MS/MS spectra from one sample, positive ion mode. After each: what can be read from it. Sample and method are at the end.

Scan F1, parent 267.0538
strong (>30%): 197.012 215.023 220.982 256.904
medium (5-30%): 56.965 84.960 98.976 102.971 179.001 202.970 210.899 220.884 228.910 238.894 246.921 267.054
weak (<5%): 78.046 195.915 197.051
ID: Reads as inorganic or metal-containing ion. Confidence 0.65. Retention 0.2 min.

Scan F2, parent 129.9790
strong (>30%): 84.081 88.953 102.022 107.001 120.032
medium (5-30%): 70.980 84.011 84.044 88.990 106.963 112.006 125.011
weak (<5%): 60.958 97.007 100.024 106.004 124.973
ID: No confident match or formula. Retention 0.3 min.

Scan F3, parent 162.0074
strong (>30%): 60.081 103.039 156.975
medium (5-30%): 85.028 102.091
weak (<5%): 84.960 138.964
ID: Fragments with one fitting formula: 85.028 C4H5O2+. Commonly read as 85.028 (the acylcarnitine marker), though other structures fit. Retention 0.3 min.

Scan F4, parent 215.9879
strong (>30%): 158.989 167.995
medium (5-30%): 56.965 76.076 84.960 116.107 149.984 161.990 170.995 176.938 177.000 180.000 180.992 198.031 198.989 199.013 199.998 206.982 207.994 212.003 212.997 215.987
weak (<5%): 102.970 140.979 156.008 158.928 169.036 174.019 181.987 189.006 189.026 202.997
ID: No annotation. Retention 0.3 min.

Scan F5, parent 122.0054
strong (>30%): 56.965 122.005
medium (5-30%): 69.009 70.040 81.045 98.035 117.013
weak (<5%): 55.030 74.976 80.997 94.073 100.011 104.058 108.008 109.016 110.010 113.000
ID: Not annotated. Retention 0.3 min.

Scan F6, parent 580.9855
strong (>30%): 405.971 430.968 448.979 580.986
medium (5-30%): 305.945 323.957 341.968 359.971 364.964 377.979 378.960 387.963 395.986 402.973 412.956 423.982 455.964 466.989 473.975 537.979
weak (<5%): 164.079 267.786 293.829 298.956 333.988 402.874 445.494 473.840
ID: Reads as inorganic or metal-containing ion. Confidence 0.80. Retention 0.4 min.

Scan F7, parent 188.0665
strong (>30%): 113.035 [C4H5N2O2+ (C2H5NO2 lost)] 156.040 [C5H6N3O3+ (CH4O lost)] 169.036
medium (5-30%): 56.965 86.024 [C3H4NO2+] 141.041 145.061 [C5H9N2O3+ (HNCO lost)] 152.009
weak (<5%): 98.035 104.034 126.030 [C4H4N3O2+ (C2H6O2 lost)] 131.011 170.020 170.040 170.063 174.018
ID: C6H10N3O4+; most likely C6H9N3O4 as [M+H]+. No structure assigned. Confidence 0.82. Retention 0.4 min.

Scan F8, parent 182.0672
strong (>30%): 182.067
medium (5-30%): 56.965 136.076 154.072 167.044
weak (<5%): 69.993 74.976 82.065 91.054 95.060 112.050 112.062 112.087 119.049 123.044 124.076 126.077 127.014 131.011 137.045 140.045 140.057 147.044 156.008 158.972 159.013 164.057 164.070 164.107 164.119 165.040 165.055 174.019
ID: C6H8N5O2+; most likely C6H7N5O2 as [M+H]+. No structure assigned. Retention 0.4 min.

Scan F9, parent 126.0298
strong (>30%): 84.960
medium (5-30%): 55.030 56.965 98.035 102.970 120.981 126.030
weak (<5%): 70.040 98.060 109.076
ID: Best ion formula, uncertain: C4H4N3O2+. This spectrum alone may not be enough to confirm it. Much of the strong signal is not assigned to this ion. Retention 0.5 min.

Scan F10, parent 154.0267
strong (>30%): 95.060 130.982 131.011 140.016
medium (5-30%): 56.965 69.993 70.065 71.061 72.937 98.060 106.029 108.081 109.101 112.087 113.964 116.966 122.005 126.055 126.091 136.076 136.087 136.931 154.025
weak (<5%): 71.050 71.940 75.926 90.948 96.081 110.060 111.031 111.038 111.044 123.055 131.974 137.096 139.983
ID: Fragments with one fitting formula: 70.065 C4H8N+. Retention 0.5 min.

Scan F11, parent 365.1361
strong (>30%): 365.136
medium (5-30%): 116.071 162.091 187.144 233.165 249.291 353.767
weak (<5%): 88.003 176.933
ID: Best ion formula, uncertain: C17H22N3O4S+. What was isolated is the M+1 isotope of that ion. Confidence 0.50. Retention 0.5 min.

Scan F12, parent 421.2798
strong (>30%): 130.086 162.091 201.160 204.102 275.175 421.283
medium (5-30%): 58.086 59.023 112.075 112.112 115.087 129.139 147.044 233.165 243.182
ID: Fragments with one fitting formula: 130.086 C6H12NO2+, 129.139 C7H17N2+, 115.087 C5H11N2O+, 112.112 C7H14N+, 112.075 C6H10NO+. Retention 0.6 min.

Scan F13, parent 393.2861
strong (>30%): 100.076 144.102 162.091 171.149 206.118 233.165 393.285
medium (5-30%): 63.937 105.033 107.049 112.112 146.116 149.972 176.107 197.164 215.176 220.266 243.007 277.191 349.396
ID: Ranked ion formulas (unconfirmed): C21H37N4O3+ 0.75. If right, neutral C21H36N4O3, [M+H]+. Assuming C21H37N4O3+: main product ions: 277.191 C16H25N2O2+, 233.165 C14H21N2O+, 215.176 C11H23N2O2+, 206.118 C12H16NO2+, 197.164 C11H21N2O+, 176.107 C11H14NO+, 171.149 C9H19N2O+, 162.091 C10H12NO+, 144.102 C7H14NO2+, 112.112 C7H14N+, 107.049 C7H7O+, 105.033 C7H5O+, 100.076 C5H10NO+. Retention 0.6 min.

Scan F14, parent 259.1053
strong (>30%): 214.084 [C11H13NNaO2+ (CH3NO lost)] 259.105 [C12H16N2NaO3+ (precursor)]
medium (5-30%): 242.078 [C12H13NNaO3+ (NH3 lost)]
weak (<5%): 84.964 92.047 169.012 222.010
ID: Tentatively beta-Ala-Phe, NCCC(=O)NC(Cc1ccccc1)C(=O)O (C12H16N2O3, [M+Na]+). Confidence 0.60. Retention 0.7 min.
Possible structures for C12H16N2O3 [M+Na]+ (probability): beta-Ala-Phe, NCCC(=O)NC(Cc1ccccc1)C(=O)O 60% | other 40%

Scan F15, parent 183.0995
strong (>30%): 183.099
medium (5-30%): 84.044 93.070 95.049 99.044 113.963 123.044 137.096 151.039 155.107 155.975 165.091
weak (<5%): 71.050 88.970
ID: Reads as inorganic or metal-containing ion. A better scan would help confirm this. Confidence 0.78. Retention 0.7 min.

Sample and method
Source given for the study: environmental samples
MS platform: Q Exactive
Sample: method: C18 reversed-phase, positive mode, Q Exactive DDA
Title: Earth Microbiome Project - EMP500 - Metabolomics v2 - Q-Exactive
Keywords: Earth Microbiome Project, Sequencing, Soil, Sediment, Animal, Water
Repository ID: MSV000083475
